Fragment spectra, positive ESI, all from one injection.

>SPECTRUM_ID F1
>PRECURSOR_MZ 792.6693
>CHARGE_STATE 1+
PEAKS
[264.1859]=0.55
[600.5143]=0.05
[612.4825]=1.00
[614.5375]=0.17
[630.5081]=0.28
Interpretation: Likely the lipid HexCer 42:2;O2 (C48H91NO8, [M+H-H2O]+). A better scan would help confirm this. It comes off at 1408 s.
Peak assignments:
- m/z 614.5375 C36H72NO6+
- m/z 612.4825 C35H66NO7+

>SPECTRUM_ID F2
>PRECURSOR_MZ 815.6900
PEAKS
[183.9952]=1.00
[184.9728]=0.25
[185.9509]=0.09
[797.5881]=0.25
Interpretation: Ion formula probably C47H94N2O6P+. The selected precursor is its M+2 isotope peak. It comes off at 1406 s.

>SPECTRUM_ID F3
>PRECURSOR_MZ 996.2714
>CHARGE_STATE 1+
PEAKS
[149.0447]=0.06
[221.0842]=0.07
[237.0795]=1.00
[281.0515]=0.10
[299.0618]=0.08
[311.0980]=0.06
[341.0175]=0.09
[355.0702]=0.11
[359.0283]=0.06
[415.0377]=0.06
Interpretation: Likely siloxane background ion. It comes off at 1416 s.

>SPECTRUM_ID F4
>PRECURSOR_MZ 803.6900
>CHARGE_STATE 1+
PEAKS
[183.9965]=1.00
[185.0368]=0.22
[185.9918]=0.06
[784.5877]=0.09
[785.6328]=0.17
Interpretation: Ion formula probably C46H94N2O6P+. The selected precursor is its M+2 isotope peak. It comes off at 1429 s.

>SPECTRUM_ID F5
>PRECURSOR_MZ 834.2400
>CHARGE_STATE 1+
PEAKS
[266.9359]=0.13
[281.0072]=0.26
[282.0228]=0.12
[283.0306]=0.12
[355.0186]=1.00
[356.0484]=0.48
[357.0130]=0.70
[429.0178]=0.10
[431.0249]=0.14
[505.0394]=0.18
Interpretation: Likely siloxane background ion. A better scan would help confirm this. It comes off at 1402 s.

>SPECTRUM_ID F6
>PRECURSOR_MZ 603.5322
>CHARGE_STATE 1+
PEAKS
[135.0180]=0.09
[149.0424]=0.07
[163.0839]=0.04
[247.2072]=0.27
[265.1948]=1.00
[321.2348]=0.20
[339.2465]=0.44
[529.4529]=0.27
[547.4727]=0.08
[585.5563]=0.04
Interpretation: Ion formula C39H71O4+; adduct and structure open. A better scan would help confirm this. It comes off at 1398 s.

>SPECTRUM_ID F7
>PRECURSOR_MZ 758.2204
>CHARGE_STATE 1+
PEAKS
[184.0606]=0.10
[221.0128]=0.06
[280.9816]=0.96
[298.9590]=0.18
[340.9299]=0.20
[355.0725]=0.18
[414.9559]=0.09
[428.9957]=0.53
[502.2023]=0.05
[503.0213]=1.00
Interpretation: Likely siloxane background ion. A better scan would help confirm this. It comes off at 1371 s.

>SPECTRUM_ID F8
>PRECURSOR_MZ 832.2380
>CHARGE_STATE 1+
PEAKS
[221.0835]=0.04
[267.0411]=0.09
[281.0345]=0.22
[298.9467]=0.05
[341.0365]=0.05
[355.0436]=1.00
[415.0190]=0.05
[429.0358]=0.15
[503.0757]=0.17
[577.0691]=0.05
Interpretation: Likely siloxane background ion. A better scan would help confirm this. It comes off at 1410 s.

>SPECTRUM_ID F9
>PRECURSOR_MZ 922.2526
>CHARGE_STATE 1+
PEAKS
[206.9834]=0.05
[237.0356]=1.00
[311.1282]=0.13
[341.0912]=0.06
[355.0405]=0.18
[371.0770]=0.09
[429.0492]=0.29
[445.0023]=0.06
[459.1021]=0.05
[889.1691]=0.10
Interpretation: Likely siloxane background ion. A better scan would help confirm this. It comes off at 1379 s.

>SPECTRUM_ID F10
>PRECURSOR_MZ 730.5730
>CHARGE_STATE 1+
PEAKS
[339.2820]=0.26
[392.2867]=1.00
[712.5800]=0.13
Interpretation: Ion formula C41H81NO7P+; adduct and structure open. It comes off at 1374 s.

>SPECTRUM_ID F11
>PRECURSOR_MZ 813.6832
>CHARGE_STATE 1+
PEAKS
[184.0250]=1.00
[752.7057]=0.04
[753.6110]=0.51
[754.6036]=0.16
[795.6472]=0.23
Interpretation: Ion formula probably C47H94N2O6P+. It comes off at 1414 s.

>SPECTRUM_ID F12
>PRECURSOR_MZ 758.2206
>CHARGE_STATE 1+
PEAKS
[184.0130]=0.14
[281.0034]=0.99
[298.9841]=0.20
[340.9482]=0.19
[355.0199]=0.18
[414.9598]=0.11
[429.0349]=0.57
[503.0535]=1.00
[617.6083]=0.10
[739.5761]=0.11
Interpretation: Likely siloxane background ion. A better scan would help confirm this. It comes off at 1383 s.

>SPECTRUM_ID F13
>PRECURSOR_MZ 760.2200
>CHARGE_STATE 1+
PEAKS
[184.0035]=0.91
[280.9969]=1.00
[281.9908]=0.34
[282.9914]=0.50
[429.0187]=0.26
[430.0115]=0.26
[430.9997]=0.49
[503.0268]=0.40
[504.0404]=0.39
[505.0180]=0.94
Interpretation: Likely siloxane background ion. A better scan would help confirm this. It comes off at 1372 s.

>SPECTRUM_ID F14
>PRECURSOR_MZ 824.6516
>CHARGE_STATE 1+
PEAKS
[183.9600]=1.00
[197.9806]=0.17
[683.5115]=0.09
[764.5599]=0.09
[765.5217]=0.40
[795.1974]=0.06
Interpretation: Ion formula probably C48H91NO7P+. A better scan would help confirm this. Much of the strong signal is not assigned to this ion. It comes off at 1384 s.

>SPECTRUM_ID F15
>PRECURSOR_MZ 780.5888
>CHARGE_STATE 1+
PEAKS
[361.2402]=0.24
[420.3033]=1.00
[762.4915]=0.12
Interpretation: A weak lead: PE 40:3, C45H84NO8P, [M+H-H2O]+. It comes off at 1378 s.
Peak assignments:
- m/z 361.2402 C25H31NO+•

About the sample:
Source: Homo sapiens
Acquired on: LTQ Velos ETD
Study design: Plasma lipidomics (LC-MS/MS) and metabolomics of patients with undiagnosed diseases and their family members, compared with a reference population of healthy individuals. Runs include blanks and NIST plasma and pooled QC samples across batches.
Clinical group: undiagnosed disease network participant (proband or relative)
Method: LC-MS/MS lipidomics, positive mode
Material: blood plasma
Study: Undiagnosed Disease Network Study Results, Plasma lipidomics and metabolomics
